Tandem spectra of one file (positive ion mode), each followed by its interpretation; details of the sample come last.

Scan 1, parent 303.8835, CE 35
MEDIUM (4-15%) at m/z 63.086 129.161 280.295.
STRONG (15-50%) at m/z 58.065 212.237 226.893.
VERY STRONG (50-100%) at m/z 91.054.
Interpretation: Formula: undetermined. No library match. The spectrum may be mixed. Retention 12 s.

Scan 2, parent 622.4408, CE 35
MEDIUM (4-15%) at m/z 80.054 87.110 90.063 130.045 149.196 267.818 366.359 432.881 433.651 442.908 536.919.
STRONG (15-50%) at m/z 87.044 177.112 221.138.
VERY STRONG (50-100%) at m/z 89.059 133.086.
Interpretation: Ion formula probably C32H62NO10+. The selected precursor is its M+2 isotope peak. Confidence 0.65. The spectrum may be mixed. Retention 23 s.

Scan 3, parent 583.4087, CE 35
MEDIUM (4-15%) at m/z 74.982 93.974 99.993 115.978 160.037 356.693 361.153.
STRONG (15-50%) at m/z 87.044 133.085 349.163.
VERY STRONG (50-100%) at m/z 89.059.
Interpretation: Formula: undetermined. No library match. The spectrum may be mixed. Retention 72 s.

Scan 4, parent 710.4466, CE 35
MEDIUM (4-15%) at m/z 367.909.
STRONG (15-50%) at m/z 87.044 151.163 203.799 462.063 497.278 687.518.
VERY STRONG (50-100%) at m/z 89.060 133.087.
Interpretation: Formula: undetermined. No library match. The spectrum may be mixed. Retention 83 s.

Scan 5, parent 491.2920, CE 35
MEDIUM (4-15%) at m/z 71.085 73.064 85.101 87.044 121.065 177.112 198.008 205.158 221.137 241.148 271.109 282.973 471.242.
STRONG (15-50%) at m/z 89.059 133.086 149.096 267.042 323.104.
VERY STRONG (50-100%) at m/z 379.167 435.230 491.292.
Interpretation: Ion C28H44O5P+, likely [M+H]+ of C28H43O5P; structure open. This scan alone may not settle the call. Confidence 0.89. The spectrum may be mixed. Retention 93 s.
Peak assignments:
- 71.085 C5H11+
- 73.064 C4H9O+
- 85.101 C6H13+
- 87.044 C4H7O2+
- 121.065 C8H9O+
- 149.096 C10H13O+
- 205.158 C14H21O+
- 271.109 C13H20O4P+
- 323.104 C16H20O5P+
- 379.167 C20H28O5P+
- 435.230 C24H36O5P+
- 491.292 C28H44O5P+ (precursor)

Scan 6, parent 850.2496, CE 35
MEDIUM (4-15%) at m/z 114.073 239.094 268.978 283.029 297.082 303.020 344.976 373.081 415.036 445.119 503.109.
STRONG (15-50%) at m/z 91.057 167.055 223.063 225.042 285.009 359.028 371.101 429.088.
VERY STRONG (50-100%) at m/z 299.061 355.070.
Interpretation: Reads as siloxane background ion. Confidence 0.95. Retention 96 s.

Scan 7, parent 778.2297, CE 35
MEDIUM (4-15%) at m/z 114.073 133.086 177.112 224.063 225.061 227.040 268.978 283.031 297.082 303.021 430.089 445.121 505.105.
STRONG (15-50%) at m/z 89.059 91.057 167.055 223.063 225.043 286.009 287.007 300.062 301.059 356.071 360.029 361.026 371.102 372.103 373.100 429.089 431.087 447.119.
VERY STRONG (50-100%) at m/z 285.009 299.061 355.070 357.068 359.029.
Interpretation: Reads as siloxane background ion. Confidence 0.95. Retention 96 s.

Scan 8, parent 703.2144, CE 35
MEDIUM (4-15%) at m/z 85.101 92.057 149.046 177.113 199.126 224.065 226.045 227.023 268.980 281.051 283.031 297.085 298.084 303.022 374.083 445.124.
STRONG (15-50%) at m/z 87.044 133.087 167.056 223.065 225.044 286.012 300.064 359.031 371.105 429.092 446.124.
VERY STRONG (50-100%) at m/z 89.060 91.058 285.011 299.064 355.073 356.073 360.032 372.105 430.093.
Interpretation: Formula: undetermined. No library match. The spectrum may be mixed. Retention 97 s.

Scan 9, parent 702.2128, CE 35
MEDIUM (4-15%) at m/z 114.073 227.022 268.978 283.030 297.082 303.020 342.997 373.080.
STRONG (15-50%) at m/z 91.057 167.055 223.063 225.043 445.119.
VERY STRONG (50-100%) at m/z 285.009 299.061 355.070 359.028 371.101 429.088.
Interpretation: Reads as siloxane background ion. Confidence 0.95. Retention 97 s.

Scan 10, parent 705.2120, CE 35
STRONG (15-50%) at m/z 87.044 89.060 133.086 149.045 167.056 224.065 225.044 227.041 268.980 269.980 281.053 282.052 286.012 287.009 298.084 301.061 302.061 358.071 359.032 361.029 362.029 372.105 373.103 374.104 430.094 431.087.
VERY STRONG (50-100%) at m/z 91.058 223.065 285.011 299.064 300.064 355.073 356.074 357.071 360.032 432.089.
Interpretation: Formula: undetermined. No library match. Retention 97 s.

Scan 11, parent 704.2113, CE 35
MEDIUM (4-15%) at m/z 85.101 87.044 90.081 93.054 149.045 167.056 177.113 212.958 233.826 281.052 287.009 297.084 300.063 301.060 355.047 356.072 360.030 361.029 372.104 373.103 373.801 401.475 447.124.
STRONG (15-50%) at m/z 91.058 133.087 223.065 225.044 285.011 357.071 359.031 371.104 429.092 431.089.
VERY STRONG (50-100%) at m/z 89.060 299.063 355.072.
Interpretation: Formula: undetermined. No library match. The spectrum may be mixed. Retention 100 s.

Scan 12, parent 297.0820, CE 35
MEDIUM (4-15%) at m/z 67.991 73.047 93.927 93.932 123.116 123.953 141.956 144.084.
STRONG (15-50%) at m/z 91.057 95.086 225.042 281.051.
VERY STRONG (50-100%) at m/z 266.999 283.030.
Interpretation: Likely iron adduct ion: FeC10H25O4S+. Confidence 0.68. Retention 101 s.

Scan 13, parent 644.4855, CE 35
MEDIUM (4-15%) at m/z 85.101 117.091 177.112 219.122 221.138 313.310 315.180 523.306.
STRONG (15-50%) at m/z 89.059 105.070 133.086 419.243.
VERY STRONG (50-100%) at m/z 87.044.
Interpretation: Formula: undetermined. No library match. Retention 104 s.

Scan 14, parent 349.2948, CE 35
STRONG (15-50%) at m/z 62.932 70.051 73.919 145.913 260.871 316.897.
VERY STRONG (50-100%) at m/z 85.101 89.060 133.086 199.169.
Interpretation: Ion formula probably C19H41O5+. Another ion of the same compound would help confirm this. Much of the strong signal is not assigned to this ion. Retention 107 s.

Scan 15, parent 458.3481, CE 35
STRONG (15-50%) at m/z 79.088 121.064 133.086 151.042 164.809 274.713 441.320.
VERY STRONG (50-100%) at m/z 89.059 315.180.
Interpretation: Ion formula probably C25H48NO6+. Confidence 0.66. Retention 107 s.
Peak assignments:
- 121.064 C8H9O+
- 315.180 C16H27O6+
- 441.320 C25H45O6+
Possible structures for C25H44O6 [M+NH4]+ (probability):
- CCCCCCCCCc1ccc(OCCOCCOCCOCCOCCO)cc1, p=39%
- something else, p=61%

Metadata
Acquired on: Obitrap ID-X Tribrid
Study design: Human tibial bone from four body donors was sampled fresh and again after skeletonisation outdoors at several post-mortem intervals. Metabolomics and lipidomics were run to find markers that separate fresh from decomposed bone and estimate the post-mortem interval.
Sample metadata: run type: blank; method: HILIC, positive ESI, metabolomics
Data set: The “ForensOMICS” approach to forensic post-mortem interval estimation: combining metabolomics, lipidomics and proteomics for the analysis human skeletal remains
